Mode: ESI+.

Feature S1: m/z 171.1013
79.0539 [12](C6H7+)  81.0681 [4]  83.0501 [3]  83.0857 [3](C6H11+)  85.0656 [15]  91.0562 [4]  93.0323 [7](C6H5O+)  93.0691 [11](C7H9+)
97.0987 [4]  99.0444 [22](C5H7O2+)  101.0225 [28](C4H5O3+)  107.0844 [26](C8H11+)  108.0919 [3]  109.0990 [2]  111.0426 [31]  115.0380 [7](C5H7O3+)
117.0716 [3]  125.0958 [15](C8H13O+)  129.0523 [3]  135.0796 [8](C9H11O+)  153.0891 [5]  171.1013 [100](C9H15O3+ precursor)
Likely formula C9H14O3 ([M+H]+, ion C9H15O3+). Confidence 0.95. tR 232 s.

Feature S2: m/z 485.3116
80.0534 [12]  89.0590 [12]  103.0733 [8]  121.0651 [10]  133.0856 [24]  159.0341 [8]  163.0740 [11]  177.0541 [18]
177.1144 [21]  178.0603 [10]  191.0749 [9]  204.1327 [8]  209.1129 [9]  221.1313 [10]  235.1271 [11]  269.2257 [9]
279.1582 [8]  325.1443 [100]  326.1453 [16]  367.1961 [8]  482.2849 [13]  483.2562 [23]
By mass alone: 133.0856 C6H13O3+, 89.0590 C4H9O2+. tR 232 s.

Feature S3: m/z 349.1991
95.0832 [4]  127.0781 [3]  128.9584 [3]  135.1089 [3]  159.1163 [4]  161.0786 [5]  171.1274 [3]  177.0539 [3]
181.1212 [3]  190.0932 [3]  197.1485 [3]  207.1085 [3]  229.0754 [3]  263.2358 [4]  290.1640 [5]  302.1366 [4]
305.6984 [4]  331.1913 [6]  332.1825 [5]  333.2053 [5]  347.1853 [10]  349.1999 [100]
Best ion formula, uncertain: C20H29O5+. This scan alone may not settle the call. tR 233 s.

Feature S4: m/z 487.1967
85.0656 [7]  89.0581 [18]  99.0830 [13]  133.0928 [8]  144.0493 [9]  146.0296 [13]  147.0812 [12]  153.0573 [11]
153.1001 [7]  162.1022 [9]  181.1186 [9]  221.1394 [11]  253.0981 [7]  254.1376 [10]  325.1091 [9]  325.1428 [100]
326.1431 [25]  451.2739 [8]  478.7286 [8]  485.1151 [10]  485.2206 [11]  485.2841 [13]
Best ion formula, uncertain: C26H31O9+. This scan alone may not settle the call. tR 233 s.

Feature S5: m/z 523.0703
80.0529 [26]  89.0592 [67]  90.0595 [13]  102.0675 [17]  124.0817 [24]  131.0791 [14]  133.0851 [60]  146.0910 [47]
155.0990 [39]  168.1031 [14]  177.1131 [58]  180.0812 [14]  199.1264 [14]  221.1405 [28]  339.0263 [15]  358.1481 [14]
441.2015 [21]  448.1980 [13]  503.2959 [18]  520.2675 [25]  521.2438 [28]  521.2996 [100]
By mass alone: 89.0592 C4H9O2+. tR 235 s.

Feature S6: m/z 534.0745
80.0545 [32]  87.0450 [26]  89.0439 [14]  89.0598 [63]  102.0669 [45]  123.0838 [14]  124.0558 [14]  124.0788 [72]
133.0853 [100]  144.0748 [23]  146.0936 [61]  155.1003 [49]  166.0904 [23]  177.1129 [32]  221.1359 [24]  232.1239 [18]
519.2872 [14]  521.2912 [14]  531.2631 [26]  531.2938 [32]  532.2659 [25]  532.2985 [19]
By mass alone: 133.0853 C6H13O3+, 89.0598 C4H9O2+. tR 235 s.

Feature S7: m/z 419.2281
83.0858 [6](C6H11+)  97.0990 [8]  125.0979 [23]  147.0913 [5](C9H11N2+)  157.0848 [31](C8H13O3+)  164.1037 [6]  171.0979 [7]  189.1130 [14](C10H13N4+)
209.0532 [5]  213.1132 [46](C12H13N4+)  214.1174 [8]  227.0915 [5](C12H11N4O+)  227.1274 [80]  231.1202 [46]  245.1374 [29](C12H21O5+)  357.1685 [9]
383.2018 [33]  401.2157 [100](C21H29N4O4+)  402.2195 [23]  404.2344 [6]  417.2226 [16]  417.2879 [6]
Best ion formula, uncertain: C21H31N4O5+. This scan alone may not settle the call. Confidence 0.81. tR 237 s.

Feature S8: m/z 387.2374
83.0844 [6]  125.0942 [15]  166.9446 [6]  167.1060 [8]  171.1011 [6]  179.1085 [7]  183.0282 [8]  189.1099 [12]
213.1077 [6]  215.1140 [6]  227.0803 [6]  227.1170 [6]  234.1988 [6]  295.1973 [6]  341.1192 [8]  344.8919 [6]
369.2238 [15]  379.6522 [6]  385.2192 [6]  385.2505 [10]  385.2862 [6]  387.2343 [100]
Best ion formula, uncertain: C20H35O7+. This scan alone may not settle the call. tR 238 s.

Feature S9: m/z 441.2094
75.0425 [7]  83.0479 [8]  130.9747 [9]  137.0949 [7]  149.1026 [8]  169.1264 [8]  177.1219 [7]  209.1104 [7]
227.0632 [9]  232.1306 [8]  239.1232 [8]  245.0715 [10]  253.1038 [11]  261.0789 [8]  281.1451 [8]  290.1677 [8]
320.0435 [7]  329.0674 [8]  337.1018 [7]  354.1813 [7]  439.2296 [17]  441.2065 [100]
The ion is C20H34NaO9+. This ion alone may not settle the call. tR 238 s.

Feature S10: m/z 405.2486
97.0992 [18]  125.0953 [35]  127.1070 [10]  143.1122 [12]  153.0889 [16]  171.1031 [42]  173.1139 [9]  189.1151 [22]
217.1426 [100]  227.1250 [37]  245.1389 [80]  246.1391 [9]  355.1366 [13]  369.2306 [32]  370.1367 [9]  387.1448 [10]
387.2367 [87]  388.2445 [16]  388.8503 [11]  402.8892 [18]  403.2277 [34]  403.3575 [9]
Best ion formula, uncertain: C20H37O8+. This scan alone may not settle the call. tR 239 s.

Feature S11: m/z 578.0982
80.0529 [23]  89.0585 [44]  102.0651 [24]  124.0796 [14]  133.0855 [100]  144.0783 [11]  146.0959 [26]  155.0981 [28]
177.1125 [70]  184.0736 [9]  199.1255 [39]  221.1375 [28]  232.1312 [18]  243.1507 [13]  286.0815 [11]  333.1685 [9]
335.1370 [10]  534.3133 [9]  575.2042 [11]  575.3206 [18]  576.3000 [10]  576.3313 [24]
By mass alone: 146.0959 C10H12N+, 133.0855 C6H13O3+, 102.0651 C3H8N3O+. tR 239 s.

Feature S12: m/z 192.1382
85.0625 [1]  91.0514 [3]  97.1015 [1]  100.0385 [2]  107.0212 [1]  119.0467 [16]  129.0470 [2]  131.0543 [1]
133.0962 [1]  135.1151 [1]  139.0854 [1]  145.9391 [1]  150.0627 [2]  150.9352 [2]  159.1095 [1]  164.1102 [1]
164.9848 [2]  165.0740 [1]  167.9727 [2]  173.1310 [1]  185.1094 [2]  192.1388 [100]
Best ion formula, uncertain: C12H18NO+. tR 239 s.

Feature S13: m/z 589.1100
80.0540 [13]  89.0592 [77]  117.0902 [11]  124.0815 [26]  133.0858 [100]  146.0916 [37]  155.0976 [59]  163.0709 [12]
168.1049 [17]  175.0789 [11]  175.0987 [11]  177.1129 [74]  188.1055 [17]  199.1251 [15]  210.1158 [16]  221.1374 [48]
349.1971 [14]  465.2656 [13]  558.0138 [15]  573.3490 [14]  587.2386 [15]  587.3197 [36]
By mass alone: 146.0916 C5H12N3O2+, 133.0858 C6H13O3+, 89.0592 C4H9O2+. tR 240 s.

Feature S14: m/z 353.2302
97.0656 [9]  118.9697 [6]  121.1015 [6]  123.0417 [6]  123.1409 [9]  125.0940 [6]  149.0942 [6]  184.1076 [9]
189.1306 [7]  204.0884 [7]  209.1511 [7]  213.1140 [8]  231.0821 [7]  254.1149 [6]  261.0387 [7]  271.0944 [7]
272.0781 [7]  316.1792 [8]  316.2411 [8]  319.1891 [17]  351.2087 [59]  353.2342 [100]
Unknown. tR 240 s.

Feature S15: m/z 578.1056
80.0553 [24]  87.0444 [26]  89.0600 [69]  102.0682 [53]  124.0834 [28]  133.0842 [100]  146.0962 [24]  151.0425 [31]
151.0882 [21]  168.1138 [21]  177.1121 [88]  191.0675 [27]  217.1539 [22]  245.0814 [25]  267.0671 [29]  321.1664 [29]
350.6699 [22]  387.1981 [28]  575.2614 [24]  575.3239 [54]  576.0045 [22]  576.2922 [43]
By mass alone: 146.0962 C10H12N+, 89.0600 C4H9O2+, 87.0444 C4H7O2+. tR 240 s.

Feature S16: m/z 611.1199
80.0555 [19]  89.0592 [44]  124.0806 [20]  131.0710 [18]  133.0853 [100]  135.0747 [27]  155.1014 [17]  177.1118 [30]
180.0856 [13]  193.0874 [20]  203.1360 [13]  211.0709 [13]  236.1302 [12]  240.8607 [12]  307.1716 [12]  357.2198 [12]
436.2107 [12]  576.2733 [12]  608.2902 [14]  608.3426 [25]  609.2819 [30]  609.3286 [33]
By mass alone: 133.0853 C6H13O3+, 89.0592 C4H9O2+. tR 243 s.

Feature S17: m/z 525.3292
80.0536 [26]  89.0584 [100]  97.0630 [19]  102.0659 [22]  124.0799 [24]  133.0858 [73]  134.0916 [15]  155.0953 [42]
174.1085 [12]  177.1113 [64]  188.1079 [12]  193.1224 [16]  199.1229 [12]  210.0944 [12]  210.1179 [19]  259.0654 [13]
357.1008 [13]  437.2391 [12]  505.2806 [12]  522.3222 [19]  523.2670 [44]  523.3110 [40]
By mass alone: 133.0858 C6H13O3+, 102.0659 C3H8N3O+. tR 244 s.

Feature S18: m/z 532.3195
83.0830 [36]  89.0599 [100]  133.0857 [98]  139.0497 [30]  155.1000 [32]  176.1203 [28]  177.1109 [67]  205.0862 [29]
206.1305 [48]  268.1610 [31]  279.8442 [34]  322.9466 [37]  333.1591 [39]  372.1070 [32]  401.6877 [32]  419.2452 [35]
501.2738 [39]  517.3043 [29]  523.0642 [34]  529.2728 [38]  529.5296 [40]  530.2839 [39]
Losses from the precursor: CH5N to 501.2738. By mass alone: 139.0497 C6H7N2O2+, 133.0857 C6H13O3+, 89.0599 C4H9O2+. tR 244 s.

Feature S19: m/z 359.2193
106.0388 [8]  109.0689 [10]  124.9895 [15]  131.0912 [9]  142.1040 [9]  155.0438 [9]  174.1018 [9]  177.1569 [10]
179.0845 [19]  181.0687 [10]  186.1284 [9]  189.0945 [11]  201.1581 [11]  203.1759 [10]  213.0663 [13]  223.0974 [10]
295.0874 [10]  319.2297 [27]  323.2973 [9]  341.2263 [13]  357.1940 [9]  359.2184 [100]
Best ion formula, uncertain: C20H32NaO4+. This scan alone may not settle the call. tR 245 s.

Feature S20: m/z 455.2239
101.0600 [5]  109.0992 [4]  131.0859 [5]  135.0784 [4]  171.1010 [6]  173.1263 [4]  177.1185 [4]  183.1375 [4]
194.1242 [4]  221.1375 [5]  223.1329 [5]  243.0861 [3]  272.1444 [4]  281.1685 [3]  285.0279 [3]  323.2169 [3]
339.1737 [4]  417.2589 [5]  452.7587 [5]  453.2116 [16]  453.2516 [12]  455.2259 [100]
Best ion formula, uncertain: C21H36NaO9+. This scan alone may not settle the call. tR 246 s.

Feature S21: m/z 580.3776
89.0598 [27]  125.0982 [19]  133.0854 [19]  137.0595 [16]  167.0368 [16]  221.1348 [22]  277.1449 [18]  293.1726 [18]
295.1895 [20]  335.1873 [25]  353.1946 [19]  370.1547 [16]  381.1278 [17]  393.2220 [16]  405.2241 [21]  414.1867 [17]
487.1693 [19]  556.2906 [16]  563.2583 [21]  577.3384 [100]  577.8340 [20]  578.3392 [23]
By mass alone: 137.0595 C8H9O2+, 133.0854 C6H13O3+, 89.0598 C4H9O2+. tR 247 s.

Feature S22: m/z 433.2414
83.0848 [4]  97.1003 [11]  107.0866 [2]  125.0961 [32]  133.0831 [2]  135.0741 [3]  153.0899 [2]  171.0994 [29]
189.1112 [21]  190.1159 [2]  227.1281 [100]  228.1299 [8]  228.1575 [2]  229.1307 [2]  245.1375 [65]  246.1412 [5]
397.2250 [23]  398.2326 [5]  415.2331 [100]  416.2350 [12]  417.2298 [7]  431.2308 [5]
Best ion formula, uncertain: C21H37O9+. This scan alone may not settle the call. tR 250 s.
